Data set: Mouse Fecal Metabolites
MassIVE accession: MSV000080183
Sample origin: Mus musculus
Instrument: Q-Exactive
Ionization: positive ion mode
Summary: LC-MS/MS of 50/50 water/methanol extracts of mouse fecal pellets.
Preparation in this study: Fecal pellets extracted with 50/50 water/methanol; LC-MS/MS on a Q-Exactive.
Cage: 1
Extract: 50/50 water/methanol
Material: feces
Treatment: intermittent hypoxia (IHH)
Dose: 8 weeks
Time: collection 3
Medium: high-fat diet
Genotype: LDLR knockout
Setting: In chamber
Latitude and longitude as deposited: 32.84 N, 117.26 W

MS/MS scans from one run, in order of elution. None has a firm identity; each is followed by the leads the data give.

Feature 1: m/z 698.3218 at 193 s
122.097 (33), 132.081 (40, C9H10N+), 180.102 (216, C10H14NO2+), 225.139 (109), 257.164 (57, C16H21N2O+), 271.144 (96), 274.098 (29), 283.144 (246), 284.150 (136), 285.158 (70, C9H25N4O4S+), 287.106 (36), 299.138 (39), 301.154 (245), 302.158 (43), 303.169 (91, C17H23N2O3+), 325.154 (156), 326.159 (39), 378.148 (41), 390.148 (43, C19H24N3O4S+), 408.159 (105, C19H26N3O5S+), 410.174 (48), 450.170 (999, C21H28N3O6S+), 451.174 (349), 452.171 (53), 573.238 (144, C28H37N4O7S+ (loss of C7H11NO)), 574.243 (100, C33H36NO8+ (loss of C2H12N4S)), 575.249 (52), 698.322 (180, precursor)
-> C35H48N5O8S+; most likely C35H47N5O8S as [M+H]+. No structure assigned.

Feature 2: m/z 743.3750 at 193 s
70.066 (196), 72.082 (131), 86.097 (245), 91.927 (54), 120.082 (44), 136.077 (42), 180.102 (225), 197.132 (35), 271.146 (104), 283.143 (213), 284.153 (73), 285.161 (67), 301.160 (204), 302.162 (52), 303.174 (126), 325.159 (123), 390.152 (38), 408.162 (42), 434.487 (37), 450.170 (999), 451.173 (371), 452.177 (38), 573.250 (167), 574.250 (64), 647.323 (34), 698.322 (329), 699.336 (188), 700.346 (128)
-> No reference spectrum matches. Formula: undetermined. Small ions: 86.097 C5H12N+, 72.082 C4H10N+, 70.066 C4H8N+.

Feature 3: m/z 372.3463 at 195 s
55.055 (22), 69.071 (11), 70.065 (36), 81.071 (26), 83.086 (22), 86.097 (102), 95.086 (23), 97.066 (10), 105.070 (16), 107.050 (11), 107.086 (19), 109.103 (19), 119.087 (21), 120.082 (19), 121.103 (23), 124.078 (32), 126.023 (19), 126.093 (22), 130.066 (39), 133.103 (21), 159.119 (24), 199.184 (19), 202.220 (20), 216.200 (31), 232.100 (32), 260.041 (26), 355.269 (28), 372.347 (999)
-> Best ion formula, uncertain: C22H46NO3+.

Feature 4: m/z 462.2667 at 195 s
81.070 (110, C6H9+), 95.086 (95, C7H11+), 105.070 (96, C8H9+), 107.086 (117, C8H11+), 119.086 (95, C9H11+), 121.101 (83, C9H13+), 126.022 (999, C2H8NO3S+), 133.101 (90, C10H13+), 145.101 (107, C11H13+), 147.117 (99, C11H15+), 157.101 (127, C12H13+), 159.117 (196, C12H15+), 161.133 (94, C12H17+), 171.117 (88, C13H15+), 185.133 (109, C14H17+), 199.149 (216, C15H19+), 208.064 (258, C7H14NO4S+), 209.133 (295, C16H17+), 211.149 (98, C16H19+), 213.164 (180, C16H21+), 227.143 (264, C16H19O+), 227.179 (126, C17H23+), 241.195 (80, C18H25+), 319.242 (298, C24H31+ (loss of C2H9NO4S)), 320.246 (97), 337.252 (593, C24H33O+ (loss of C2H7NO3S)), 338.256 (189), 462.268 (595, precursor)
-> Best ion formula, uncertain: C26H40NO4S+.

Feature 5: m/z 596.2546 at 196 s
81.070 (67, C6H9+), 95.085 (69, C7H11+), 107.086 (91, C8H11+), 126.022 (999, C2H8NO3S+), 145.101 (76, C11H13+), 147.117 (69, C11H15+), 157.101 (77, C12H13+), 159.117 (143, C12H15+), 185.133 (93, C14H17+), 199.148 (179, C15H19+), 208.064 (290, C7H14NO4S+), 209.133 (311, C16H17+), 210.136 (71), 211.148 (76, C16H19+), 213.164 (154, C16H21+), 227.143 (302, C16H19O+), 227.178 (122, C17H23+), 228.146 (65), 241.195 (79, C18H25+), 319.241 (336, C24H31+), 320.245 (98), 335.236 (81, C24H31O+), 336.239 (75), 337.252 (650, C24H33O+), 338.255 (181), 462.267 (869, C22H40NO9+ (loss of C4H6OS2)), 463.271 (295), 480.276 (127)
-> Tentatively 3-Sulfocholyltaurine, CC(CCC(=O)NCCS(=O)(=O)O)C1CCC2C3C(O)CC4CC(OS(=O)(=O)O)CCC4(C)C3CC(O)C12C or a related isomer (C26H45NO10S2, [M+H]+). Likely class: Steroids and steroid derivatives.
Possible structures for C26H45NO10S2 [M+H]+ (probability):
- 3-Sulfocholyltaurine, CC(CCC(=O)NCCS(=O)(=O)O)C1CCC2C3C(O)CC4CC(OS(=O)(=O)O)CCC4(C)C3CC(O)C12C (0.17)
- CC(CCC(=O)NCCS(=O)(=O)O)C1CCC2C3C(OS(=O)(=O)O)CC4CC(O)CCC4(C)C3CC(O)C12C (0.09)
- CC(CCC(=O)NCCS(=O)(=O)O)C1CCC2C3C(OS(=O)(=O)O)C(O)C4CC(O)CCC4(C)C3CCC12C (0.05)
- something else (0.69)

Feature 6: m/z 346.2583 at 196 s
60.045 (999, C2H6NO+), 81.070 (95, C6H9+), 93.071 (77, C7H9+), 95.086 (98, C7H11+), 105.071 (79), 107.086 (109, C8H11+), 109.101 (123, C8H13+), 119.086 (91, C9H11+), 126.024 (111), 131.087 (97), 133.103 (96), 145.103 (82), 147.117 (93, C11H15+ (loss of C7H21NO5)), 159.117 (100, C12H15+ (loss of C6H21NO5)), 160.135 (111), 165.091 (148, C10H13O2+ (loss of C8H23NO3)), 173.120 (135, C12H15N+•), 180.102 (120, C10H14NO2+ (loss of C8H22O3)), 221.157 (131), 222.113 (217), 255.179 (69), 265.159 (119), 283.169 (311), 301.180 (149), 311.205 (73), 329.179 (211), 329.216 (150), 346.260 (221, precursor)
-> Ion formula C18H36NO5+; adduct and structure open. A better scan would help confirm this.

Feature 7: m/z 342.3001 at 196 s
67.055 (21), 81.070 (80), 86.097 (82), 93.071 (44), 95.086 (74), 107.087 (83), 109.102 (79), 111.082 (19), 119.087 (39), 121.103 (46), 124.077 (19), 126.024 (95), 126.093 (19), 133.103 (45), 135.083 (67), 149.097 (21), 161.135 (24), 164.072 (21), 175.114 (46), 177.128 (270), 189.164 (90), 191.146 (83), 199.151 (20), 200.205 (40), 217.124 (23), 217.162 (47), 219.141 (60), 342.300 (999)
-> Ion formula C20H40NO3+; adduct and structure open. A better scan would help confirm this.

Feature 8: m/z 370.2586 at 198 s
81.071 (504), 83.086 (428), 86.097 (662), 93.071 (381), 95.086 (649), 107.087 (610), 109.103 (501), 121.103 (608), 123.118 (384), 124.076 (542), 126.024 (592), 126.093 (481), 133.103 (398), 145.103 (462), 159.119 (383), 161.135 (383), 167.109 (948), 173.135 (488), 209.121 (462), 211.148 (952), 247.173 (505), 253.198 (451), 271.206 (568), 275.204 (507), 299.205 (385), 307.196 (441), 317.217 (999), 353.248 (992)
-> Ion formula C20H36NO5+; adduct and structure open. A better scan would help confirm this.

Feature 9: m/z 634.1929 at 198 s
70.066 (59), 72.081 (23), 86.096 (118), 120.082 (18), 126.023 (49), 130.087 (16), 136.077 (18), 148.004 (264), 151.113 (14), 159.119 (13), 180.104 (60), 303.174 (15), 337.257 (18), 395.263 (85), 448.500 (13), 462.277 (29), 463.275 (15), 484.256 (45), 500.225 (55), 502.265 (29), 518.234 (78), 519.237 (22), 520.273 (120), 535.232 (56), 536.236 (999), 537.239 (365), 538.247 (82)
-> Best ion formula, uncertain: C34H28N5O8+. Another ion of the same compound would help confirm this. Some main peaks are unassigned, so the spectrum may be mixed.

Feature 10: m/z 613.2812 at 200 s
107.085 (37), 126.022 (483, C2H8NO3S+), 145.101 (32), 159.117 (72, C12H15+), 161.132 (31), 185.133 (40, C14H17+), 199.148 (83, C15H19+), 208.064 (163, C7H14NO4S+), 209.133 (168), 211.148 (37), 213.164 (84, C16H21+), 225.164 (34), 227.143 (171, C16H19O+), 227.178 (73, C17H23+), 228.146 (36), 241.195 (48, C18H25+), 319.241 (252), 320.245 (68), 337.252 (524), 338.255 (144), 462.267 (999, C22H40NO9+ (loss of C4H9NOS2)), 463.271 (327), 464.269 (62), 480.278 (328, C22H42NO10+ (loss of C4H7NS2)), 481.281 (107), 498.289 (174), 499.292 (67), 516.299 (64, C26H46NO7S+ (loss of H3NO3S))
-> Tentatively 3-Sulfocholyltaurine, CC(CCC(=O)NCCS(=O)(=O)O)C1CCC2C3C(O)CC4CC(OS(=O)(=O)O)CCC4(C)C3CC(O)C12C or a related isomer (C26H45NO10S2, [M+NH4]+).
Possible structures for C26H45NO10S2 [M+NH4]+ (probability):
- 3-Sulfocholyltaurine, CC(CCC(=O)NCCS(=O)(=O)O)C1CCC2C3C(O)CC4CC(OS(=O)(=O)O)CCC4(C)C3CC(O)C12C (0.28)
- CC(CCC(=O)NCCS(=O)(=O)O)C1CCC2C3C(OS(=O)(=O)O)CC4CC(O)CCC4(C)C3CC(O)C12C (0.14)
- CC(CCC(=O)NCCS(=O)(=O)O)C1CCC2C3C(O)CC4CC(O)CCC4(C)C3CC(OS(=O)(=O)O)C12C (in silico) (0.03)
- something else (0.55)

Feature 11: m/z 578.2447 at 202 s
70.066 (81, C4H8N+), 81.070 (75, C6H9+), 86.096 (999, C5H12N+), 89.061 (97, C4H9O2+), 105.071 (93), 107.086 (149, C8H11+), 119.087 (82), 126.022 (815, C2H8NO3S+), 145.103 (114), 159.119 (175), 161.134 (78), 185.135 (104, C11H21S+), 199.149 (147, C15H19+), 199.184 (199), 208.064 (226, C7H14NO4S+), 209.132 (247, C16H17+), 211.152 (96, C13H23S+), 213.164 (221, C16H21+), 225.167 (81, C14H25S+), 227.143 (207, C16H19O+), 227.178 (175), 319.241 (368, C24H31+), 320.251 (83), 337.252 (705, C24H33O+), 338.256 (136), 462.267 (976), 463.270 (308), 464.276 (83)
-> Tentatively 3-Sulfocholyltaurine, CC(CCC(=O)NCCS(=O)(=O)O)C1CCC2C3C(O)CC4CC(OS(=O)(=O)O)CCC4(C)C3CC(O)C12C or a related isomer (C26H45NO10S2, [M+H-H2O]+).
Possible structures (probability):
- 3-Sulfocholyltaurine, CC(CCC(=O)NCCS(=O)(=O)O)C1CCC2C3C(O)CC4CC(OS(=O)(=O)O)CCC4(C)C3CC(O)C12C as [M+H-H2O]+ (0.20)
- CC(CCC(=O)NCCS(=O)(=O)O)C1CCC2C3C(OS(=O)(=O)O)CC4CC(O)CCC4(C)C3CC(O)C12C as [M+H-H2O]+ (0.07)
- CC(CCC(=O)NCCS(=O)(=O)O)C1CCC2C3C(O)C=C4CC(OS(=O)(=O)O)CCC4(C)C3CCC12C as [M+H]+ (0.06)
- something else (0.67)

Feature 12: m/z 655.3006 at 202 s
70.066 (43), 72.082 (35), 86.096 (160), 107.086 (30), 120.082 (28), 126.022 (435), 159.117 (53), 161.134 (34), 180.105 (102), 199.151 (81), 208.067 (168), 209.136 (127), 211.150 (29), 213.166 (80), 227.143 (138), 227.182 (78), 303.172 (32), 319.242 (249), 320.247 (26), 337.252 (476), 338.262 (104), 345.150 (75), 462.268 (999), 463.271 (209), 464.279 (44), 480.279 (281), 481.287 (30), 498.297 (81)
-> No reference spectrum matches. Formula: undetermined. Small ions: 159.117 C12H15+, 86.096 C5H12N+.

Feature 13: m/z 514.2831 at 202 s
126.022 (999, C2H8NO3S+), 133.101 (85, C10H13+), 147.119 (63), 157.101 (75, C12H13+), 159.117 (100, C12H15+), 199.148 (135, C15H19+), 208.064 (244, C7H14NO4S+), 209.132 (165, C16H17+), 211.148 (97, C16H19+), 213.163 (89, C16H21+), 225.163 (95, C17H21+), 227.143 (164, C16H19O+), 229.158 (92, C16H21O+), 235.152 (69, C15H23S+), 243.174 (90, C17H23O+), 253.158 (69, C18H21O+), 317.225 (90, C24H29+ (loss of C2H15NO7S)), 319.241 (148, C24H31+ (loss of C2H13NO7S)), 335.236 (366, C24H31O+ (loss of C2H13NO6S)), 336.240 (114), 337.252 (328, C24H33O+ (loss of C2H11NO6S)), 353.247 (188, C24H33O2+ (loss of C2H11NO5S)), 354.250 (66), 460.252 (116, C26H38NO4S+ (loss of 3 H2O)), 462.267 (519), 478.263 (306, C26H40NO5S+ (loss of 2 H2O)), 479.266 (92), 480.277 (76)
-> C26H44NO7S+; most likely C26H43NO7S as [M+H]+. No structure assigned.
Possible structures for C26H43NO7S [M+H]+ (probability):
- 7-oxo-taurodeoxycholate, CC(CCC(=O)NCCS(=O)(=O)O)C1CCC2C3C(=O)CC4CC(O)CCC4(C)C3CC(O)C12C (0.54)
- something else (0.46)

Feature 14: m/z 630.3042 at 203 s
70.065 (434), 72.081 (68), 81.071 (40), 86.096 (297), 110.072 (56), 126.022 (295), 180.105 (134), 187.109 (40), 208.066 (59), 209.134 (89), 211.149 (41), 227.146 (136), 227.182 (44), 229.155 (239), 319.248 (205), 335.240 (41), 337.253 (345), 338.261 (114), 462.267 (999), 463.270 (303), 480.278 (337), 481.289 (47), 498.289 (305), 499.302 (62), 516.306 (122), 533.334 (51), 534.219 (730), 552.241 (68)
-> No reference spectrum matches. Formula: undetermined. Small ions: 86.096 C5H12N+, 72.081 C4H10N+, 70.065 C4H8N+.

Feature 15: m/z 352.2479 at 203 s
81.070 (131, C6H9+), 86.097 (133), 93.070 (126, C7H9+), 95.085 (156, C7H11+), 107.086 (128, C8H11+), 109.101 (131, C8H13+), 116.071 (528), 121.101 (107, C9H13+), 126.022 (302), 133.101 (119, C10H13+), 135.117 (265, C10H15+), 137.098 (102), 145.102 (108, C11H13+), 147.117 (183, C11H15+), 180.050 (168), 193.123 (143, C12H17O2+ (loss of C8H17NO2)), 198.061 (157), 211.145 (774), 253.195 (137, C19H25+ (loss of CH9NO4)), 271.205 (333, C19H27O+ (loss of CH7NO3)), 275.200 (115, C18H27O2+ (loss of C2H7NO2)), 289.215 (999, C19H29O2+ (loss of CH5NO2)), 290.219 (269), 299.199 (133, C20H27O2+ (loss of 2 H2O + NH3)), 312.201 (121), 316.158 (104), 317.216 (184), 335.228 (277)
-> Best ion formula, uncertain: C20H34NO4+.

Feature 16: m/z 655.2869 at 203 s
70.066 (92, C4H8N+), 72.081 (41, C4H10N+), 86.097 (185, C5H12N+), 124.077 (38), 126.022 (528, C2H8NO3S+), 159.119 (119), 180.104 (134, C7H18NO2S+), 199.152 (120, C12H23S+), 208.067 (133, C10H12N2OS+•), 209.132 (196), 211.149 (34), 213.167 (109, C13H25S+), 223.152 (36), 225.167 (39), 227.146 (185, C13H23OS+), 227.182 (107, C14H27S+), 301.158 (91), 303.174 (39), 319.242 (260), 337.252 (547), 338.261 (104, C24H34O+•), 345.147 (81), 462.267 (999, C26H40NO4S+ (loss of C2H11NO7S)), 463.271 (319), 480.278 (342), 481.290 (56), 498.300 (94), 540.241 (34)
-> C28H51N2O11S2+; most likely C28H47NO11S2 as [M+NH4]+. No structure assigned.

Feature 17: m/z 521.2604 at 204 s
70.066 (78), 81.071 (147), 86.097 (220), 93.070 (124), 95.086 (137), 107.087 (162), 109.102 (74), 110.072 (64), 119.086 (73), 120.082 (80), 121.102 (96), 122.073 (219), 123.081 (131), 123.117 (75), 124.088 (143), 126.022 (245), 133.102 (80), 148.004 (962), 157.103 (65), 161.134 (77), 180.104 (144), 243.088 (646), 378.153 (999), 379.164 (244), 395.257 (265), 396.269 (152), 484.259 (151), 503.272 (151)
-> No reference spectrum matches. Formula: undetermined. Small ions: 123.117 C9H15+, 121.102 C9H13+, 119.086 C9H11+, 109.102 C8H13+, 95.086 C7H11+, 93.070 C7H9+, 86.097 C5H12N+, 81.071 C6H9+, 70.066 C4H8N+.

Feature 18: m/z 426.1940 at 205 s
93.070 (33), 95.086 (29), 97.101 (43, C7H13+), 109.101 (48, C8H13+), 121.101 (40), 125.096 (46, C8H13O+), 126.022 (130, C2H8NO3S+), 137.096 (31), 149.096 (81, C10H13O+), 165.091 (999, C10H13O2+), 166.095 (108), 177.091 (85, C11H13O2+), 189.091 (57, C12H13O2+), 191.107 (37), 199.112 (23), 203.107 (189, C13H15O2+), 205.122 (61, C13H17O2+), 208.064 (79, C7H14NO4S+), 217.122 (21), 227.143 (24), 255.174 (33), 273.152 (42, C14H25O3S+ (loss of C7H7NO3)), 273.189 (47, C15H29O2S+ (loss of C6H3NO4)), 283.169 (138, C19H23O2+ (loss of C2H9NO4S)), 284.172 (32), 301.179 (241, C19H25O3+ (loss of C2H7NO3S)), 302.182 (56), 426.194 (110, precursor)
-> C21H32NO6S+; most likely C21H31NO6S as [M+H]+. No structure assigned.

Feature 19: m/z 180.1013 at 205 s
56.966 (6), 91.055 (10, C7H7+ (loss of C3H7NO2)), 93.071 (12, C7H9+ (loss of C3H5NO2)), 95.086 (7, C7H11+ (loss of C3H3NO2)), 109.066 (7), 119.050 (10), 120.046 (11), 120.054 (10), 120.081 (126, C8H10N+ (loss of C2H4O2)), 121.066 (9, C8H9O+ (loss of C2H5NO)), 121.089 (65, C8H11N+•), 121.102 (22), 122.977 (5), 123.074 (7), 123.082 (28), 134.097 (11, C9H12N+ (loss of CH2O2)), 136.078 (32), 137.061 (14), 138.093 (29), 139.963 (7), 155.010 (7), 161.055 (8), 162.080 (11), 162.093 (63), 164.072 (10), 180.102 (999, precursor)
-> C10H14NO2+; most likely C10H13NO2 as [M+H]+. No structure assigned. A better scan would help confirm this.
